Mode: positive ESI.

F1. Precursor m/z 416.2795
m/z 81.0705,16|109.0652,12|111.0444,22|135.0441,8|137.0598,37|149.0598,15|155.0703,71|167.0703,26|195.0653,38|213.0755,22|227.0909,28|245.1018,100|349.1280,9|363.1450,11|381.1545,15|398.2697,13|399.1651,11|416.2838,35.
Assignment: Tentative composition C25H38NO4+. Observed at 5.5 min.
Annotated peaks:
416.2838 precursor
398.2697 C25H36NO3+ loss of H2O
195.0653 C10H11O4+
167.0703 C9H11O3+
155.0703 C8H11O3+
149.0598 C9H9O2+
137.0598 C8H9O2+
135.0441 C8H7O2+
111.0444 C6H7O2+
109.0652 C7H9O+
81.0705 C6H9+

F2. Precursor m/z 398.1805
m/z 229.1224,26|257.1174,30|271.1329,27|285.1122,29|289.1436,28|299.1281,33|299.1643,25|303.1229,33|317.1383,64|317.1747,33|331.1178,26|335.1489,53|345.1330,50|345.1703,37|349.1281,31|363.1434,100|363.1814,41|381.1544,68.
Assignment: Ion C19H28NO8+, likely [M+NH4]+ of C19H24O8; structure open. Observed at 5.5 min.

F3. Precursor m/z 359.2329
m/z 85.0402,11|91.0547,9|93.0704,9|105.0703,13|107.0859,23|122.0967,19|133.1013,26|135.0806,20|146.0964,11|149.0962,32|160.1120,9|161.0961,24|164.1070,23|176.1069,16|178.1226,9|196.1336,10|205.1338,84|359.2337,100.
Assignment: Ion C21H31N2O3+, likely [M+H]+ of C21H30N2O3; structure open. Observed at 5.6 min.
Annotated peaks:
359.2337 precursor
205.1338 C12H17N2O+
196.1336 C11H18NO2+
178.1226 C11H16NO+
176.1069 C11H14NO+
164.1070 C10H14NO+
161.0961 C11H13O+
160.1120 C11H14N+
149.0962 C10H13O+
146.0964 C10H12N+
135.0806 C9H11O+
122.0967 C8H12N+
107.0859 C8H11+
105.0703 C8H9+
93.0704 C7H9+
91.0547 C7H7+
85.0402 C3H5N2O+

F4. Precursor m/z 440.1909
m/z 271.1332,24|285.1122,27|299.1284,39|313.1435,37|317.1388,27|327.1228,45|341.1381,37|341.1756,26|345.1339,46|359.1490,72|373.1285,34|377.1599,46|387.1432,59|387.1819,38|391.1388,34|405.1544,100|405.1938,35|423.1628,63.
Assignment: Ion C21H30NO9+, likely [M+NH4]+ of C21H26O9; structure open. Observed at 5.6 min.

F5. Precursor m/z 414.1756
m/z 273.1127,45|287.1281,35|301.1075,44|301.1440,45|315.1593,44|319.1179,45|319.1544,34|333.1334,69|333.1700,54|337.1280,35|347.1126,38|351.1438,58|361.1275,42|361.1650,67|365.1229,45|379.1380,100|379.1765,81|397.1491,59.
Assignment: Ion C19H28NO9+, likely [M+NH4]+ of C19H24O9; structure open. Observed at 5.6 min.

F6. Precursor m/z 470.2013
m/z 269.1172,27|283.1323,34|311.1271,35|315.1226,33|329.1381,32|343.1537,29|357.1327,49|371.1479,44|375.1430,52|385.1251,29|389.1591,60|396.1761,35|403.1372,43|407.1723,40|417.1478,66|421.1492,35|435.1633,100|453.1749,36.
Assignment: The ion is C22H32NO10+. This scan alone may not settle the call. Observed at 5.6 min.

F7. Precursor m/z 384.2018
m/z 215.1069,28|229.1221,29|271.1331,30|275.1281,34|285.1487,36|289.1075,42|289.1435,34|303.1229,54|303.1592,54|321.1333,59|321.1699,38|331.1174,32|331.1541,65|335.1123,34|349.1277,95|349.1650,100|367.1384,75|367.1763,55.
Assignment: Ion C19H30NO7+, likely [M+NH4]+ of C19H26O7; structure open. Observed at 5.6 min.

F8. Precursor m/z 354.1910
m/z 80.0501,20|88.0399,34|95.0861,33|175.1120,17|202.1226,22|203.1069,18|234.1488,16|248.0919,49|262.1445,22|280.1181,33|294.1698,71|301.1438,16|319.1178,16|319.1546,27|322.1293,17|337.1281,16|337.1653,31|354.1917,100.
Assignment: The ion is C18H28NO6+. This scan alone may not settle the call. Observed at 5.6 min.
Annotated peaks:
354.1917 precursor
337.1653 C18H25O6+ loss of NH3
319.1546 C18H23O5+ loss of H2O + NH3
301.1438 C18H21O4+ loss of 2 H2O + NH3
262.1445 C15H20NO3+ loss of C3H8O3
234.1488 C14H20NO2+
203.1069 C13H15O2+
202.1226 C13H16NO+
175.1120 C12H15O+
95.0861 C7H11+

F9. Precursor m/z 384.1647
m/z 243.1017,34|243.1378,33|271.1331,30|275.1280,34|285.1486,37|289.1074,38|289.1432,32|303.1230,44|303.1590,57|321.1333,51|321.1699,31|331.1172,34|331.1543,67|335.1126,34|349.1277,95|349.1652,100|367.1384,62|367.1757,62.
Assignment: Ion C18H26NO8+, likely [M+NH4]+ of C18H22O8; structure open. Observed at 5.6 min.

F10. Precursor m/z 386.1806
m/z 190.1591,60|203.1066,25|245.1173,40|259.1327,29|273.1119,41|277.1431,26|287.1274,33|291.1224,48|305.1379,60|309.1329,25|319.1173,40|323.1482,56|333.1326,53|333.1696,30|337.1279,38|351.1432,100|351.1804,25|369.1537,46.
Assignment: The ion is C18H28NO8+. This scan alone may not settle the call. Observed at 5.6 min.

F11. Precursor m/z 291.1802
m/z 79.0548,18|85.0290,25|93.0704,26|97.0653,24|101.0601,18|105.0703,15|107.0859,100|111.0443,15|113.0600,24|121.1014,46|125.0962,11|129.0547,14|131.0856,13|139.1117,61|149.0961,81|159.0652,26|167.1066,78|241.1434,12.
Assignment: Ion C14H27O6+, likely [M+H]+ of C14H26O6; structure open. Observed at 5.6 min.
Annotated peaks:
159.0652 C7H11O4+
149.0961 C10H13O+
139.1117 C9H15O+
131.0856 C10H11+
129.0547 C6H9O3+
125.0962 C8H13O+
121.1014 C9H13+
113.0600 C6H9O2+
111.0443 C6H7O2+
107.0859 C8H11+
105.0703 C8H9+
101.0601 C5H9O2+
97.0653 C6H9O+
93.0704 C7H9+
85.0290 C4H5O2+
79.0548 C6H7+

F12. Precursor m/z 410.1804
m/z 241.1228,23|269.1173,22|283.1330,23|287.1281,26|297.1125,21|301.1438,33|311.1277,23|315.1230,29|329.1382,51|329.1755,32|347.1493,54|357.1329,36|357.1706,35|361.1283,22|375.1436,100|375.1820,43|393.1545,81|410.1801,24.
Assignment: Ion C20H28NO8+, likely [M+NH4]+ of C20H24O8; structure open. Observed at 5.7 min.

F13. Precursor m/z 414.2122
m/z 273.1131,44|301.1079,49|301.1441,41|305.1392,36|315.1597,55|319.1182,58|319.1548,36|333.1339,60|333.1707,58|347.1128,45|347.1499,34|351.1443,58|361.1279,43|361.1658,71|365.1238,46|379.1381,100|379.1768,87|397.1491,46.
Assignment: Ion C20H32NO8+, likely [M+NH4]+ of C20H28O8; structure open. Observed at 5.7 min.
Annotated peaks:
379.1768 C20H27O7+ loss of H2O + NH3
361.1658 C20H25O6+ loss of 2 H2O + NH3
351.1443 C18H23O7+ loss of C2H9NO
347.1499 C19H23O6+ loss of CH9NO2
333.1707 C19H25O5+ loss of CH7NO3
333.1339 C18H21O6+ loss of C2H11NO2
319.1548 C18H23O5+ loss of C2H9NO3
319.1182 C17H19O6+ loss of C3H13NO2
315.1597 C19H23O4+ loss of CH9NO4
305.1392 C17H21O5+
301.1441 C18H21O4+
301.1079 C17H17O5+

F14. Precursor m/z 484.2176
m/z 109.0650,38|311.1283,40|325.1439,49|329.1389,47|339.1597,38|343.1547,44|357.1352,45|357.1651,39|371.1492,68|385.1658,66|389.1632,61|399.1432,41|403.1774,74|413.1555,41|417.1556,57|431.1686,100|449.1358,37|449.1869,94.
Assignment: The ion is C23H34NO10+. Observed at 5.7 min.

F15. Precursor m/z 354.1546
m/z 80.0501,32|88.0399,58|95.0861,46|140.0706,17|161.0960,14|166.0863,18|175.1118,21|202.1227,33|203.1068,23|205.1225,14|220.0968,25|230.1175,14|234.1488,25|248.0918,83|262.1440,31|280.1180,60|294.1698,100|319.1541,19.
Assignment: The ion is C17H24NO7+. Observed at 5.7 min.
Annotated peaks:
262.1440 C15H20NO3+ loss of C2H4O4
248.0918 C13H14NO4+
220.0968 C12H14NO3+
205.1225 C13H17O2+
203.1068 C13H15O2+
202.1227 C13H16NO+
175.1118 C12H15O+
166.0863 C9H12NO2+
161.0960 C11H13O+
140.0706 C7H10NO2+
95.0861 C7H11+
88.0399 C3H6NO2+
80.0501 C5H6N+

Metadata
Source given for the study: environmental samples
Mass spectrometer: Q Exactive
Material: seawater dissolved organic matter
Setting: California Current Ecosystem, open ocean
Extract: solid-phase extraction, PPL cartridge
Title: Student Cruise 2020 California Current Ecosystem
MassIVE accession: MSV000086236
